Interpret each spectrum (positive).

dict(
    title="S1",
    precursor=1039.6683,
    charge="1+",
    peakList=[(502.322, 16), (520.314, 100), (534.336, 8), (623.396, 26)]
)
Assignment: Ion formula probably C52H101N2O14P2+. A better scan would help confirm this. Some main peaks are unassigned, so the spectrum may be mixed. tR 6.9 min.

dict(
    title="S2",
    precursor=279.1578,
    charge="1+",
    peakList=[(95.085, 18, "C7H11+"), (109.101, 11, "C8H13+"), (123.116, 11, "C9H15+"), (137.132, 12, "C10H17+"), (149.023, 100, "C8H5O3+"), (173.132, 7, "C13H17+"), (209.154, 5, "C13H21O2+"), (261.219, 5)]
)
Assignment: Ion C16H23O4+, likely [M+H]+ of C16H22O4; structure open. Class: Benzene and substituted derivatives. (p = 0.99). tR 7.0 min.
Possible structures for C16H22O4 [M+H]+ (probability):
- Dibutyl phthalate, CCCCOC(=O)c1ccccc1C(=O)OCCCC 0.30
- Diisobutyl phthalate, CC(C)COC(=O)c1ccccc1C(=O)OCC(C)C 0.10
- MEHP, CCCCC(CC)COC(=O)c1ccccc1C(=O)O 0.04
- none of these 0.56

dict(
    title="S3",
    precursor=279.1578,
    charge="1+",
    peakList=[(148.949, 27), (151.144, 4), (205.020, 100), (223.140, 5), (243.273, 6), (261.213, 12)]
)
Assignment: Composition C16H23O4+; not identified further. A better scan would help confirm this. Some main peaks are unassigned, so the spectrum may be mixed. tR 7.0 min.

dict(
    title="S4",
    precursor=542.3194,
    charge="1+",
    peakList=[(104.107, 37, "C5H14NO+"), (146.982, 13, "C2H5NaO4P+"), (337.273, 6, "C21H37O3+"), (483.247, 100, "C23H41NaO7P+"), (542.324, 8, "C26H50NNaO7P+ (precursor)")]
)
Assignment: Ion C26H50NNaO7P+, likely [M+Na]+ of C26H50NO7P; structure open. Class: Glycerophospholipids. (p = 0.97). tR 7.1 min.

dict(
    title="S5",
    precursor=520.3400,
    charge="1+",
    peakList=[(104.107, 33, "C5H14NO+"), (146.982, 15), (184.073, 100, "C5H15NO4P+"), (314.277, 5), (315.279, 5), (460.251, 6), (461.254, 11), (502.328, 8, "C26H49NO6P+"), (520.337, 18, "C26H51NO7P+ (precursor)")]
)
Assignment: A weak lead: LPC 18:2, C26H50NO7P, [M+H]+. (p = 0.59). tR 7.2 min.

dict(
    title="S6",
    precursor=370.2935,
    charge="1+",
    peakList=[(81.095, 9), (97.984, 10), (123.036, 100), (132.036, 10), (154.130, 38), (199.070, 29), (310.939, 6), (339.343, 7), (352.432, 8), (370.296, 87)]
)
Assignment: Ion formula probably C21H40NO4+. A better scan would help confirm this. Some main peaks are unassigned, so the spectrum may be mixed. tR 7.2 min.

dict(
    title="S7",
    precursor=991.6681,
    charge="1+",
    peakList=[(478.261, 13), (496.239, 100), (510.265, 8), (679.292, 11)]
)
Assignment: Ion formula probably C48H101N2O14P2+. A better scan would help confirm this. tR 7.2 min.

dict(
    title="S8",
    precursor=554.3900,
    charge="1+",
    peakList=[(104.106, 88, "C5H14NO+"), (119.084, 37, "C9H11+"), (125.128, 40), (184.074, 79, "C5H15NO4P+"), (189.099, 37), (244.217, 39, "C18H28+•"), (255.231, 100, "C16H31O2+"), (275.276, 32), (350.916, 37), (413.302, 57, "C20H46O6P+")]
)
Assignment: Ion formula probably C26H57N3O7P+. A better scan would help confirm this. (p = 0.68). tR 7.2 min.

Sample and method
Source: Homo sapiens
Acquired on: LTQ Velos ETD
Preparation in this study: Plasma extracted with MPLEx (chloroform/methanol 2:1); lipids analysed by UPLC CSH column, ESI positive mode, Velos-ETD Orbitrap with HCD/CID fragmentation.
Material: blood plasma
Clinical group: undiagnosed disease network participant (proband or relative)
Method: LC-MS/MS lipidomics, positive mode
Project: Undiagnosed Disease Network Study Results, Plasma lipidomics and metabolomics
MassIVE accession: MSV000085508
